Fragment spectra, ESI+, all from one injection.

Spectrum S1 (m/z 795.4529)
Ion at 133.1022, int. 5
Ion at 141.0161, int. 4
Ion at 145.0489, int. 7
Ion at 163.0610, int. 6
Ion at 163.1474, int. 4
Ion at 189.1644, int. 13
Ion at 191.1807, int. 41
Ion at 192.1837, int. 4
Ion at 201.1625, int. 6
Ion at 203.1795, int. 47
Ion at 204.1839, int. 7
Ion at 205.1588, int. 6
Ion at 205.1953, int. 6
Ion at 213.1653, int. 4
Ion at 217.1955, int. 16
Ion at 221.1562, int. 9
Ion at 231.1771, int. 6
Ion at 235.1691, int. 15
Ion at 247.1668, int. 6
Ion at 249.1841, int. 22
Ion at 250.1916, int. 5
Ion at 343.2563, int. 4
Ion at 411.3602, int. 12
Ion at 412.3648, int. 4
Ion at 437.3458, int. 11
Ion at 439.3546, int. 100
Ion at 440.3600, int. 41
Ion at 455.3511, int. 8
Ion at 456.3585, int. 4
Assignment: The ion is C42H67O14+. RT = 5.4 min

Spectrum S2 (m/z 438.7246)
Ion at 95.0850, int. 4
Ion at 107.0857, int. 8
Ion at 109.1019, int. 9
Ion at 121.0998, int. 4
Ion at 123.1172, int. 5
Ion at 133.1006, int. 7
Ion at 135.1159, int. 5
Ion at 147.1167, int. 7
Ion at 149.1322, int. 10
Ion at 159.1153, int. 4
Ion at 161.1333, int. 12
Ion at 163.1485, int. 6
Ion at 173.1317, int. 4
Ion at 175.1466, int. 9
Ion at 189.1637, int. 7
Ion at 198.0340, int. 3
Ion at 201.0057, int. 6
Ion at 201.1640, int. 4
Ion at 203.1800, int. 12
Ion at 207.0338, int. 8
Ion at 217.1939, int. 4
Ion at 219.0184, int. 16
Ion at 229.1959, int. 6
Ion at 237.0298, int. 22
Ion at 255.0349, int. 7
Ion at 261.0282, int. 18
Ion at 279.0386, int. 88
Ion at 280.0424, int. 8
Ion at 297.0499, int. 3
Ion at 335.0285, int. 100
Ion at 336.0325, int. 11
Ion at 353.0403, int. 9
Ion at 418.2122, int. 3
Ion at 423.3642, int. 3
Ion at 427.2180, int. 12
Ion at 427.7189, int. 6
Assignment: By mass alone: 163.1485 C12H19+, 161.1333 C12H17+, 149.1322 C11H17+, 147.1167 C11H15+, 109.1019 C8H13+, 107.0857 C8H11+. RT = 5.9 min

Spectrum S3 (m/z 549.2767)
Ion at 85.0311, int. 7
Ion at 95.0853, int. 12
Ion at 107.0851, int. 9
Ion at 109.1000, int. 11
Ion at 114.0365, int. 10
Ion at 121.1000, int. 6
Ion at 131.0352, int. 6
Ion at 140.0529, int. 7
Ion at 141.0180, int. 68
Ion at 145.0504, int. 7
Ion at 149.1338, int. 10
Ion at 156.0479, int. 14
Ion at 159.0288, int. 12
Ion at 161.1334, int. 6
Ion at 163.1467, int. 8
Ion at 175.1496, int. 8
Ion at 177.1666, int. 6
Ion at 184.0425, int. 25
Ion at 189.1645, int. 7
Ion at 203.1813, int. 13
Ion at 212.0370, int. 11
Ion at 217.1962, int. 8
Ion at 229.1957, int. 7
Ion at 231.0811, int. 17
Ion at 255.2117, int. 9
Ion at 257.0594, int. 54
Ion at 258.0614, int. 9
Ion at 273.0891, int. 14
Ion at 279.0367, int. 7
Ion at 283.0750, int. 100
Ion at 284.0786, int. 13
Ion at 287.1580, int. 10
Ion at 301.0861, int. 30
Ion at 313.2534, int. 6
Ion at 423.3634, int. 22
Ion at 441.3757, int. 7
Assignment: By mass alone: 107.0851 C8H11+, 95.0853 C7H11+. RT = 6.0 min

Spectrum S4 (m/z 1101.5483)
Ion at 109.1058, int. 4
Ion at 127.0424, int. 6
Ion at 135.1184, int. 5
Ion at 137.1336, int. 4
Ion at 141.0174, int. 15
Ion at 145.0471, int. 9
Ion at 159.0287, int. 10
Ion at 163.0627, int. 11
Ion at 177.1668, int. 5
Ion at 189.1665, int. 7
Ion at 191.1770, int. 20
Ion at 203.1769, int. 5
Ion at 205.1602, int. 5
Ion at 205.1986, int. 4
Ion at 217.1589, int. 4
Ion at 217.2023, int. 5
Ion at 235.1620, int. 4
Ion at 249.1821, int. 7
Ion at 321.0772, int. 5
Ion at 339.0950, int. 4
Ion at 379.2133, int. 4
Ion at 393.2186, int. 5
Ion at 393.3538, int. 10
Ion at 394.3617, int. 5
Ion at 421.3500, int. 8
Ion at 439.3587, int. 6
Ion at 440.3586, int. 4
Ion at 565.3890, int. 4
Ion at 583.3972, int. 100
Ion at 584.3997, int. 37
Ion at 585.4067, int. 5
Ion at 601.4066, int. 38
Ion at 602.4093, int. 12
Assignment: Ion formula probably C54H85O23+. This scan alone may not settle the call. Some main peaks are unassigned, so the spectrum may be mixed. RT = 5.5 min

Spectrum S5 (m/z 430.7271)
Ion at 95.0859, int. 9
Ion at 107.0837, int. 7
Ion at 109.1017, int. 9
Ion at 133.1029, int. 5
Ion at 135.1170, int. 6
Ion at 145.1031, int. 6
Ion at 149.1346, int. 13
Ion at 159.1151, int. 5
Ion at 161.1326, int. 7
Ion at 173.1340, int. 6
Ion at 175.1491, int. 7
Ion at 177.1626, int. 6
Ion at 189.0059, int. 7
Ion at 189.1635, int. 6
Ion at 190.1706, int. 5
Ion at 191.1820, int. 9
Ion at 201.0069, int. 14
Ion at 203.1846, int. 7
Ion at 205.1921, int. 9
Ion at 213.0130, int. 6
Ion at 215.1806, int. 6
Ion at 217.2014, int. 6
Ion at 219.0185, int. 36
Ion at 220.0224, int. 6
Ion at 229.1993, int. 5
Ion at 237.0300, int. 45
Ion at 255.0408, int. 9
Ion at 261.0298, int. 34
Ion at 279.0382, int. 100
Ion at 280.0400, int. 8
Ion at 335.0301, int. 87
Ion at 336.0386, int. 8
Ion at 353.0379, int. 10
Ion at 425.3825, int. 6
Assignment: By mass alone: 161.1326 C12H17+, 135.1170 C10H15+, 109.1017 C8H13+, 95.0859 C7H11+. RT = 6.1 min

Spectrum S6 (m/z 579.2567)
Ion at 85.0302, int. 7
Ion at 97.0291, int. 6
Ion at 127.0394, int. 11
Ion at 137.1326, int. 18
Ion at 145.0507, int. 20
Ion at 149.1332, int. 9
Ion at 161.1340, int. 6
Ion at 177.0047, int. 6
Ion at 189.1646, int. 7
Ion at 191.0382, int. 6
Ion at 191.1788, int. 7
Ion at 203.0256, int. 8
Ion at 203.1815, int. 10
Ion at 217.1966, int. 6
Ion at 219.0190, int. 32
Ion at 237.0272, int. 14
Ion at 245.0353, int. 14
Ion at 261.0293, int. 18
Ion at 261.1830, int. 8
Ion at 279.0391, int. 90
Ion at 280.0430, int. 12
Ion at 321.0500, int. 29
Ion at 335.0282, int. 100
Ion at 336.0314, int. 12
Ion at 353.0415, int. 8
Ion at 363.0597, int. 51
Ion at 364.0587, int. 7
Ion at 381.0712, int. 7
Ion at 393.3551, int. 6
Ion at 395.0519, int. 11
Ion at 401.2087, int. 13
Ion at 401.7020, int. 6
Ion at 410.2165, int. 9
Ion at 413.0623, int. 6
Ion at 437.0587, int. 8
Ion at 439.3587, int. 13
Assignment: By mass alone: 149.1332 C11H17+, 137.1326 C10H17+, 127.0394 C6H7O3+, 97.0291 C5H5O2+. RT = 5.4 min

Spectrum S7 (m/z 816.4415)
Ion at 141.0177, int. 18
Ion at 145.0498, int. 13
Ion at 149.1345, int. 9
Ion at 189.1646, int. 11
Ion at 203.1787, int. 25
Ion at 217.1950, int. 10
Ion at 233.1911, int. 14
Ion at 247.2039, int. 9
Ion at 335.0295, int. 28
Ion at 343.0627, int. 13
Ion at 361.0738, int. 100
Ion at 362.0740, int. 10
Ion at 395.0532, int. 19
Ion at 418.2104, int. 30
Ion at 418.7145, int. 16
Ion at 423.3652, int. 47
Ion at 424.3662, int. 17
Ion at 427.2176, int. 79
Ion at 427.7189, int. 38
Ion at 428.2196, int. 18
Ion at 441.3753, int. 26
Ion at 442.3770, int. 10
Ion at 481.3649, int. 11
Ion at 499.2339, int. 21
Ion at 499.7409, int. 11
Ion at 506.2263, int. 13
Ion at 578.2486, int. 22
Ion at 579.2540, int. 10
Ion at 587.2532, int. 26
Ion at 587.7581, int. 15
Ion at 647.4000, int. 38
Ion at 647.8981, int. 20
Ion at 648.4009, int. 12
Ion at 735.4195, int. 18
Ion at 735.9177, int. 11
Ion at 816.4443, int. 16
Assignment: By mass alone: 145.0498 C6H9O4+. RT = 5.9 min

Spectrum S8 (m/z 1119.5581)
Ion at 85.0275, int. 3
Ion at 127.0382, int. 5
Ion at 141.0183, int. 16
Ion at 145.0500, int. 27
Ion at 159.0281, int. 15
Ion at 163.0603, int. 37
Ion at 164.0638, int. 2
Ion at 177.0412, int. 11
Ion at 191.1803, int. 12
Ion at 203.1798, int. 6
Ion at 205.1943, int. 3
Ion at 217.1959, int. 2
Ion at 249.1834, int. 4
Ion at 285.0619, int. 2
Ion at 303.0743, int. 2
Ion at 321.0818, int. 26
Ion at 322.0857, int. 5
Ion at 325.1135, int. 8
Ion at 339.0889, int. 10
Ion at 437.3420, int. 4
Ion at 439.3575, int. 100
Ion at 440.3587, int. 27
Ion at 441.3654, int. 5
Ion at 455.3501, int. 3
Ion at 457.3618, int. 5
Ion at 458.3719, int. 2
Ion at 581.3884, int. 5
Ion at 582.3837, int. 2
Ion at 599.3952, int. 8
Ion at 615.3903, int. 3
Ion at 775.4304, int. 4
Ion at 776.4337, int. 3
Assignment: Likely formula C54H86O24 ([M+H]+, ion C54H87O24+). Likely class: Prenol lipids. Confidence 0.91. RT = 5.4 min.
Assigned peaks: 127.0382: C6H7O3+; 141.0183: C6H5O4+; 145.0500: C6H9O4+; 159.0281: C6H7O5+; 163.0603: C6H11O5+; 191.1803: C14H23+; 203.1798: C15H23+; 321.0818: C12H17O10+; 325.1135: C12H21O10+; 439.3575: C30H47O2+
Ranked candidates for C54H86O24 [M+H]+: Calendulaglycoside A, CC1(C)CCC2(C(=O)OC3OC(CO)C(O)C(O)C3O)CCC3(C)C(=CCC4C5(C)CCC(OC6OC(C(=O)O)C(O)C(OC7OC(CO)C(O)C(O)C7O)C6OC6OC(CO)C(O)C(O)C6O)C(C)(C)C5CCC43C)C2C1 (0.06); CC1(C)CCC2(C(=O)OC3OC(CO)C(O)C(O)C3O)CCC3(C)C(=CCC4C5(C)CCC(OC6OC(C(=O)O)C(OC7OC(CO)C(O)C(O)C7O)C(O)C6OC6OC(CO)C(O)C(O)C6O)C(C)(C)C5CCC43C)C2C1 (0.04); Sandrosaponin IX, CC1(C)CCC2(C(=O)OC3OC(CO)C(O)C(O)C3O)CCC3(C)C(=CCC4C5(C)CCC(OC6OC(C(=O)O)C(O)C(O)C6OC6OC(CO)C(O)C(O)C6OC6OC(CO)C(O)C(O)C6O)C(C)(C)C5CCC43C)C2C1 (0.03); not listed (0.87)

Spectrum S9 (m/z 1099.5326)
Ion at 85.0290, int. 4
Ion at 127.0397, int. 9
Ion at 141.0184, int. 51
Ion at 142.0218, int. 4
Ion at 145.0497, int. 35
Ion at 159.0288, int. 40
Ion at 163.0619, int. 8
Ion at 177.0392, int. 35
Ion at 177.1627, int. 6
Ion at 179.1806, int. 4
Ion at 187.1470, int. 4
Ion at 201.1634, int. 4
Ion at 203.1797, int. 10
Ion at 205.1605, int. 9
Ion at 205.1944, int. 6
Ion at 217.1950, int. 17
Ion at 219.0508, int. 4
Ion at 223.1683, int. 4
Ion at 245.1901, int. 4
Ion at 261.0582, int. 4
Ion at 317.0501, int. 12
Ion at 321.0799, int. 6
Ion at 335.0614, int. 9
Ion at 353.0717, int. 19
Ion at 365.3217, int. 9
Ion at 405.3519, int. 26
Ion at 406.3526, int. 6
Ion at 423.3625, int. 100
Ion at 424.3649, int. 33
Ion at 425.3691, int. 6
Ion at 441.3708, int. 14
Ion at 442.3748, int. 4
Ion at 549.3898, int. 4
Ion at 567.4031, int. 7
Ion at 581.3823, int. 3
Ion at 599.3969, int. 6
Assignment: Likely formula C54H82O23 ([M+H]+, ion C54H83O23+). Confidence 0.86. RT = 5.9 min.
Assigned peaks: 85.0290: C4H5O2+; 127.0397: C6H7O3+; 141.0184: C6H5O4+; 145.0497: C6H9O4+; 159.0288: C6H7O5+; 177.0392: C6H9O6+; 201.1634: C15H21+; 203.1797: C15H23+; 205.1944: C15H25+; 217.1950: C16H25+; 317.0501: C12H13O10+; 335.0614: C12H15O11+; 353.0717: C12H17O12+; 365.3217: C27H41+; 405.3519: C30H45+; 423.3625: C30H47O+
Ranked candidates for C54H82O23 [M+H]+: AzII, CC1=C(O)C(=O)CC(OC2CC(C)(C)CC3C4=CCC5C6(C)CCC(OC7OC(C(=O)O)C(O)C(O)C7OC7OC(C(=O)O)C(O)C(O)C7OC7OC(CO)C(O)C(O)C7O)C(C)(CO)C6CCC5(C)C4(C)CCC23C)O1 (0.47); not listed (0.53)

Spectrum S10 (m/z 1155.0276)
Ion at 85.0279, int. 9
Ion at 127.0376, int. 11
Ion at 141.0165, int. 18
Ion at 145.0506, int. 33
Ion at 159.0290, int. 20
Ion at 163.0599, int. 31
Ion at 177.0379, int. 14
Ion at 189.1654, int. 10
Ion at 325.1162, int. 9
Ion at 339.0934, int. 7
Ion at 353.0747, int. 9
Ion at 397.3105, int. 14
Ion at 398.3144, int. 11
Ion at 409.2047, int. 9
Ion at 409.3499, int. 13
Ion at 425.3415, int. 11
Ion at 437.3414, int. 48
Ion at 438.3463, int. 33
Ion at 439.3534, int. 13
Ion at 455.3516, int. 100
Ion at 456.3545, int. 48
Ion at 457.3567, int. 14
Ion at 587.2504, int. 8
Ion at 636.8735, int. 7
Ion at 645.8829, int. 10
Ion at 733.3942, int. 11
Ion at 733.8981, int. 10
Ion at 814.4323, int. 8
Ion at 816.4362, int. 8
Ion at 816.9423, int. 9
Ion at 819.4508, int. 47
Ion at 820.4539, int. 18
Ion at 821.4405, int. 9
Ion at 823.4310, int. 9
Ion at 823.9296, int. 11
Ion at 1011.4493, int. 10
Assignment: By mass alone: 159.0290 C6H7O5+, 85.0279 C4H5O2+. RT = 5.2 min

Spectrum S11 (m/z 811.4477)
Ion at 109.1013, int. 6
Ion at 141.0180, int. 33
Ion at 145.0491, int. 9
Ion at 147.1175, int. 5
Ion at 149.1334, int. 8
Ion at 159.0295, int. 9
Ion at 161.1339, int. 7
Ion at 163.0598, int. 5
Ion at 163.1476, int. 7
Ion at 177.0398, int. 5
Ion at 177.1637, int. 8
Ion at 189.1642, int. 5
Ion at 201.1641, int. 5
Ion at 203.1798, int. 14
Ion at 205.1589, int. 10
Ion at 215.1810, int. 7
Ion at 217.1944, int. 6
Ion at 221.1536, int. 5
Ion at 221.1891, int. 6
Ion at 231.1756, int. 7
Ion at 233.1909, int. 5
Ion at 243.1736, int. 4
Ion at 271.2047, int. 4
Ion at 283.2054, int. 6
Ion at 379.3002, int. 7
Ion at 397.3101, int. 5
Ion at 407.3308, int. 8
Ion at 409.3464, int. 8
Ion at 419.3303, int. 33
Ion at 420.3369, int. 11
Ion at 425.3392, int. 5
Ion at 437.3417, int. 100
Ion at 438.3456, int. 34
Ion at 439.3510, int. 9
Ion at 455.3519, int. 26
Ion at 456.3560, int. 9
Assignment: Likely formula C42H66O15 ([M+H]+, ion C42H67O15+). Confidence 0.78. RT = 5.3 min.
Assigned peaks: 109.1013: C8H13+; 141.0180: C6H5O4+; 145.0491: C6H9O4+; 147.1175: C11H15+; 149.1334: C11H17+; 159.0295: C6H7O5+; 163.0598: C6H11O5+; 163.1476: C12H19+; 177.0398: C6H9O6+; 177.1637: C13H21+; 189.1642: C14H21+; 201.1641: C15H21+; 203.1798: C15H23+; 205.1589: C14H21O+; 217.1944: C16H25+; 221.1536: C14H21O2+; 231.1756: C16H23O+; 233.1909: C16H25O+; 243.1736: C17H23O+; 283.2054: C20H27O+; 379.3002: C27H39O+; 397.3101: C27H41O2+; 407.3308: C29H43O+; 409.3464: C29H45O+; 419.3303: C30H43O+; 437.3417: C30H45O2+; 455.3519: C30H47O3+
Ranked candidates for C42H66O15 [M+H]+: Azukisaponin III, CC1(C(=O)O)CCC2(C)CCC3(C)C(=CCC4C5(C)CCC(OC6OC(C(=O)O)C(O)C(O)C6OC6OC(CO)C(O)C(O)C6O)C(C)(CO)C5CCC43C)C2C1 (0.12); not listed (0.88)

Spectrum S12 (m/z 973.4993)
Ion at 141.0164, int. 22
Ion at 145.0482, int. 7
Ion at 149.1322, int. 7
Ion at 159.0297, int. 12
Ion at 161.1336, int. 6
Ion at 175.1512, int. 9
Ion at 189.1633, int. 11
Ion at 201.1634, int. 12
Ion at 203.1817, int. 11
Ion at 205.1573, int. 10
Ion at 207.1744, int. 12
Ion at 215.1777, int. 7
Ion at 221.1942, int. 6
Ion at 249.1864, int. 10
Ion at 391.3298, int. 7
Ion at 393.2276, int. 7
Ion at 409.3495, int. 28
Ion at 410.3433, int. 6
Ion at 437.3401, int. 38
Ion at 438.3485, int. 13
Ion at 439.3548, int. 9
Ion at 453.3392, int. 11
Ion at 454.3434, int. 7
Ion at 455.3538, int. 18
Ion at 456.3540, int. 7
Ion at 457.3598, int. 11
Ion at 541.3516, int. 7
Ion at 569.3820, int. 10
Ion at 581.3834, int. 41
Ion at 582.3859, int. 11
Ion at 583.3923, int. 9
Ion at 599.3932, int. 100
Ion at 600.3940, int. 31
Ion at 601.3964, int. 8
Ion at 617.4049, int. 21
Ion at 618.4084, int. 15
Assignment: Likely formula C48H76O20 ([M+H]+, ion C48H77O20+). This scan alone may not settle the call. Confidence 0.89. RT = 5.4 min.
Assigned peaks: 149.1322: C11H17+; 159.0297: C6H7O5+; 161.1336: C12H17+; 189.1633: C14H21+; 201.1634: C15H21+; 207.1744: C14H23O+; 393.2276: C22H33O6+; 437.3401: C30H45O2+; 438.3485: C30H46O2+•; 455.3538: C30H47O3+; 541.3516: C33H49O6+; 569.3820: C35H53O6+; 581.3834: C36H53O6+; 599.3932: C36H55O7+; 617.4049: C36H57O8+

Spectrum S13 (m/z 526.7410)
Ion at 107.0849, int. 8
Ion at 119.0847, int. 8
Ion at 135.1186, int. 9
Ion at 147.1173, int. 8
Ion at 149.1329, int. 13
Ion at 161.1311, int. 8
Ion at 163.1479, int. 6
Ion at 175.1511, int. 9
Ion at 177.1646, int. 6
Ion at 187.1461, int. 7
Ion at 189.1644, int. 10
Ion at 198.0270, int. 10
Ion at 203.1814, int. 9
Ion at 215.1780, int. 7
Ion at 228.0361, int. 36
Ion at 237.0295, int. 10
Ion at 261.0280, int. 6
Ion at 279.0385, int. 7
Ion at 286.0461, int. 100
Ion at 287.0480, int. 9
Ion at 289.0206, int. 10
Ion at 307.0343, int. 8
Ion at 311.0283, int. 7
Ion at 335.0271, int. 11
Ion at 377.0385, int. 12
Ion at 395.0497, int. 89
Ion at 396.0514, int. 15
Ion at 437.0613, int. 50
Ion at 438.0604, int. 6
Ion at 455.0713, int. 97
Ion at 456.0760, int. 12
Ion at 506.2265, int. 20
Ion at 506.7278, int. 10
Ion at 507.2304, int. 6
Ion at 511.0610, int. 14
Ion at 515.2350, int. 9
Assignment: By mass alone: 163.1479 C12H19+, 149.1329 C11H17+, 147.1173 C11H15+, 107.0849 C8H11+. RT = 5.7 min

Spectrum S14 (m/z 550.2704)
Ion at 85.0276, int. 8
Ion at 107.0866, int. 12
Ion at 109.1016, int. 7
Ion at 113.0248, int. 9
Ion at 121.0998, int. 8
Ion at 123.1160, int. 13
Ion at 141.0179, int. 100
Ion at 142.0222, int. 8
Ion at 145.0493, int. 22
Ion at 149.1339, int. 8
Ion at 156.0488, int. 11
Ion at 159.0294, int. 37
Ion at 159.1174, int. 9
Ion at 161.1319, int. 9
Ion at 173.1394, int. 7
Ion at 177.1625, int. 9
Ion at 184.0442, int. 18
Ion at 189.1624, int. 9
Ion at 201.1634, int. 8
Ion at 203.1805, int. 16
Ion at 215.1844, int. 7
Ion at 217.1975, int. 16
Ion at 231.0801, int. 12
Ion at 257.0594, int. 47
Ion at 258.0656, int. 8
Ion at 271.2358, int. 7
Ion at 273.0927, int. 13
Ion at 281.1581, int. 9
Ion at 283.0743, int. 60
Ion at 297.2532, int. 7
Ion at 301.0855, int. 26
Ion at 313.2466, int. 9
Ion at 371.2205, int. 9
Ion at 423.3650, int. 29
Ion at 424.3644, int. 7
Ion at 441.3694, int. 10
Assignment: By mass alone: 173.1394 C7H17N4O+, 159.1174 C12H15+, 109.1016 C8H13+. RT = 6.0 min

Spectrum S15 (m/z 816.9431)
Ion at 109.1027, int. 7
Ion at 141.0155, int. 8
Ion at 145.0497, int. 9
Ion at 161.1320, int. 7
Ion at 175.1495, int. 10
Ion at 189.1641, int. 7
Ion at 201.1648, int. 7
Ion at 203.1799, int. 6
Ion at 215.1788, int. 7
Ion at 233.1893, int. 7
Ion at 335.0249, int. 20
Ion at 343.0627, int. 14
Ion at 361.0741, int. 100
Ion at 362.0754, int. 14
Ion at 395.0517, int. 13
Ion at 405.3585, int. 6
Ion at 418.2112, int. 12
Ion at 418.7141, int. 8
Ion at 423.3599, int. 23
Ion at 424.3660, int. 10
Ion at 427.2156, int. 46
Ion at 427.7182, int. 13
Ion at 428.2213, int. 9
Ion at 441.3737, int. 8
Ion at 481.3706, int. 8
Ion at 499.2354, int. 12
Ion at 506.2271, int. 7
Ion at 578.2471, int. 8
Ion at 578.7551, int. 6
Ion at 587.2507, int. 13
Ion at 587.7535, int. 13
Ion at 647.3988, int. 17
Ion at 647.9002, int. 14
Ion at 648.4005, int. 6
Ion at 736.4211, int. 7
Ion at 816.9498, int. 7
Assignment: By mass alone: 161.1320 C12H17+, 145.0497 C6H9O4+. RT = 5.9 min

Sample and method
Source given for the study: food metagenome
MS platform: maXis
Sample: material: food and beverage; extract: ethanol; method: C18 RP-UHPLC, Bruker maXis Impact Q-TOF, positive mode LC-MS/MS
Dataset: Global Foodomics dataset 3500
Accession: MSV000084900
